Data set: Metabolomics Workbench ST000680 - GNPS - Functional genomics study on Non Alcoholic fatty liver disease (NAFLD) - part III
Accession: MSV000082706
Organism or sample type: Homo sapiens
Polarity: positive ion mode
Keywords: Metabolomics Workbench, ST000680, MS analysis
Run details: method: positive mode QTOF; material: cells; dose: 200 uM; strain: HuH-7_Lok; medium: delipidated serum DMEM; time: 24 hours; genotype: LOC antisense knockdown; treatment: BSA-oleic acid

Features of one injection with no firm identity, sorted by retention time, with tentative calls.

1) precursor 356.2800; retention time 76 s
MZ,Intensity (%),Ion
227.1265,100,C12H19O4+
356.2796,71,C20H38NO4+ (precursor)
165.0888,19,
339.2474,18,
121.0644,17,C8H9O+
339.2668,9,
321.2838,7,
189.1247,6,
59.0626,6,
145.0990,6,
88.1137,5,
89.0616,5,
320.2536,4,
133.0845,4,
233.1885,4,
339.2934,4,
171.1143,3,
339.3162,3,
121.1016,3,
57.0703,3,
Interpretation: Composition C20H38NO4+; not identified further. A better scan would help confirm this. Estimated probability 0.91.

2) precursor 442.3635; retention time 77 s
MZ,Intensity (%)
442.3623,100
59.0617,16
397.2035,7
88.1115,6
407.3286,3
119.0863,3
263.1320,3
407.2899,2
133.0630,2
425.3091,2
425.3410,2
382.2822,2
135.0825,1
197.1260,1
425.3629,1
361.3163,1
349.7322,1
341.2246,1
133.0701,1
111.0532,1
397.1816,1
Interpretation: Precursor loses H2O + NH3 to 407.3286. Small ions: 119.0863 C9H11+, 88.1115 C5H14N+.

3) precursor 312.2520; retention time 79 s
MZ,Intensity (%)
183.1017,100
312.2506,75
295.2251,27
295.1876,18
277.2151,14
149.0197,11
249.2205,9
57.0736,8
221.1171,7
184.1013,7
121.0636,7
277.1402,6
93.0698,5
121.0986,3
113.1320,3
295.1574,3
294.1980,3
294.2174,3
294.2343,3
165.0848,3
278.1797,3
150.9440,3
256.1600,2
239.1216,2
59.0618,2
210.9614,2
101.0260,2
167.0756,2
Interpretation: Precursor loses NH3 to 295.2251, H2O + NH3 to 277.2151. Formula candidates: C18H34NO3+ 0.84. Assuming C18H34NO3+: main product ions: 295.2251 C18H31O3+, 277.2151 C18H29O2+, 249.2205 C17H29O+, 183.1017 C10H15O3+, 93.0698 C7H9+.

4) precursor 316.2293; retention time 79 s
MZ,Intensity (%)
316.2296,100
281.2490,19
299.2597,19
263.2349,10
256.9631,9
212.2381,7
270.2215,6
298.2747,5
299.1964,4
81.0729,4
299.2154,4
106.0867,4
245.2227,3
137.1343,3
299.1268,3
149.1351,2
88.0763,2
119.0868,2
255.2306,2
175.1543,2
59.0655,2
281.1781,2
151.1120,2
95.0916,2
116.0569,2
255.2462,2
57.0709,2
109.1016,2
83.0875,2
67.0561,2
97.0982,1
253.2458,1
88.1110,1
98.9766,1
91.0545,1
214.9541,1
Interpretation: Small ions: 151.1120 C10H15O+, 109.1016 C8H13+, 106.0867 C4H12NO2+, 91.0545 C7H7+, 88.0763 C4H10NO+.

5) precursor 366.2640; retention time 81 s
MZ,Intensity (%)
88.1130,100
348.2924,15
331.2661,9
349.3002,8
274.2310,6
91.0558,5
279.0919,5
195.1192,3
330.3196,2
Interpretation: Small ions: 88.1130 C5H14N+. Formula candidates: C21H36NO4+ 0.25.

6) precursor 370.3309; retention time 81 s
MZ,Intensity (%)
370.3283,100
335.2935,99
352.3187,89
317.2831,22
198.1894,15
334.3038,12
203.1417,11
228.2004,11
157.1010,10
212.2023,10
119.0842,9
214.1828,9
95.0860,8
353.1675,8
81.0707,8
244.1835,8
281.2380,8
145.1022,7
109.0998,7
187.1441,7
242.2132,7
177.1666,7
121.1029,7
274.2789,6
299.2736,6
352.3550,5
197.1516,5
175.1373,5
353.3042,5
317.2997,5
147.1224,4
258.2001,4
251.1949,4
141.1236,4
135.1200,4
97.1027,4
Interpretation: Precursor loses H2O + NH3 to 335.2935. Formula candidates: C22H44NO3+ 0.93. Top candidate: [M+H]+ of C22H43NO3. Assuming C22H44NO3+: peaks explained: 353.3042 C22H41O3+, 352.3187 C22H42NO2+, 335.2935 C22H39O2+, 317.2831 C22H37O+, 299.2736 C22H35+, 157.1010 C12H13+, 95.0860 C7H11+, 81.0707 C6H9+.

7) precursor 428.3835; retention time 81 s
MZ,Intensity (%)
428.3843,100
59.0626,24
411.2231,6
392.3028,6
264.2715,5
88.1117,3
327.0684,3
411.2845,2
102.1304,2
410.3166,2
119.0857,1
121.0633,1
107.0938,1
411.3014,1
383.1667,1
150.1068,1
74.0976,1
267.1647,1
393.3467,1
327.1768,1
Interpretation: Small ions: 119.0857 C9H11+, 88.1117 C5H14N+.

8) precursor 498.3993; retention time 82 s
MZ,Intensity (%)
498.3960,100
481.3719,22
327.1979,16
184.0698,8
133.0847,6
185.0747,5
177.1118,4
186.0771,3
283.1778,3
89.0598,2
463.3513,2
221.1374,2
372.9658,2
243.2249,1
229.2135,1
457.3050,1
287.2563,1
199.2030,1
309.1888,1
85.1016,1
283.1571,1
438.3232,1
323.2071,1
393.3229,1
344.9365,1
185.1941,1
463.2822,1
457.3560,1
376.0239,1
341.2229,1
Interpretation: Precursor loses NH3 to 481.3719. Small ions: 89.0598 C4H9O2+.

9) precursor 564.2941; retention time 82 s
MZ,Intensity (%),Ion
547.2664,100,C33H39O7+ (NH3 lost)
564.2922,74,C33H42NO7+ (precursor)
413.1924,72,
133.0643,29,C9H9O+
279.1213,27,C15H19O5+
119.0854,22,C9H11+
395.1841,6,C24H27O5+
411.1778,4,
Interpretation: Likely formula C33H38O7 ([M+NH4]+, ion C33H42NO7+). Estimated probability 0.77.

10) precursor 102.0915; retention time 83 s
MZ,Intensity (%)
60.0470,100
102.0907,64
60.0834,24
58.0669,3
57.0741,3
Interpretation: Best ion formula, uncertain: C5H12NO+.

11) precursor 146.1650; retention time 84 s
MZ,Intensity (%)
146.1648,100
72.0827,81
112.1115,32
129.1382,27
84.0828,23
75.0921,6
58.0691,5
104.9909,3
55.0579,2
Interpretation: Best ion formula, uncertain: C7H20N3+. This spectrum alone may not be enough to confirm it. Much of the strong signal is not assigned to this ion.

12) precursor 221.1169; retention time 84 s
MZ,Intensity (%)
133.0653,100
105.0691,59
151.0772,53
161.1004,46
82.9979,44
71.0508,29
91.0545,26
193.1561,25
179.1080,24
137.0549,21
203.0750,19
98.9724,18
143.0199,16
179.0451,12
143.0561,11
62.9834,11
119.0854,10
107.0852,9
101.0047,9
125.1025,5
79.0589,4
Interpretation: Small ions: 119.0854 C9H11+, 107.0852 C8H11+, 105.0691 C8H9+, 91.0545 C7H7+. Commonly read as 91.0545 (benzyl or tropylium), though other structures fit.

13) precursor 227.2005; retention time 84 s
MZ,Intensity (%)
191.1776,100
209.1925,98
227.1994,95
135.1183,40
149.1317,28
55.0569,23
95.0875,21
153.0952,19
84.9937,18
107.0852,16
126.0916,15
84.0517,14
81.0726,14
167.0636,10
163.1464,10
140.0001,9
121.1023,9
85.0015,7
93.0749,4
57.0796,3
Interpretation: Likely formula C14H26O2 ([M+H]+, ion C14H27O2+).

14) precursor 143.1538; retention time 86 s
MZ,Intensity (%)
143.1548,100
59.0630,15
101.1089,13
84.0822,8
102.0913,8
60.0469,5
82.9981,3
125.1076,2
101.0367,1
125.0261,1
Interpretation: Best ion formula, uncertain: C8H19N2+. Another ion of the same compound would help confirm this.

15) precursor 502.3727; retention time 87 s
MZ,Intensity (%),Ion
502.3722,100,C27H52NO7+ (precursor)
485.3461,58,C27H49O7+ (NH3 lost)
359.2077,19,C18H31O7+
291.2330,8,
247.2039,5,
133.0871,4,
165.0889,4,
177.1107,2,
121.0650,2,C8H9O+
361.2792,2,
89.0612,2,
209.1177,2,
335.2570,2,
500.7746,1,
Interpretation: Likely formula C27H48O7 ([M+NH4]+, ion C27H52NO7+). A better scan would help confirm this. Estimated probability 0.84.
Possible structures for C27H48O7 [M+NH4]+ (probability): 0.21 CCCCCCCCCc1ccc(OCCOCCOCCOCCOCCOCCO)cc1; 0.15 CCCCCCC(C)(C)c1ccc(OCCOCCOCCOCCOCCOCCO)cc1; 0.07 CCCCCCCCCc1ccccc1OCCOCCOCCOCCOCCOCCO; 0.57 other

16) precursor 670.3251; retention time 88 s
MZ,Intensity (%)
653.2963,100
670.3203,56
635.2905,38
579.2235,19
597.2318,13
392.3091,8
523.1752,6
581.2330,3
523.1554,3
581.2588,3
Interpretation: Precursor loses H2O + NH3 to 635.2905.
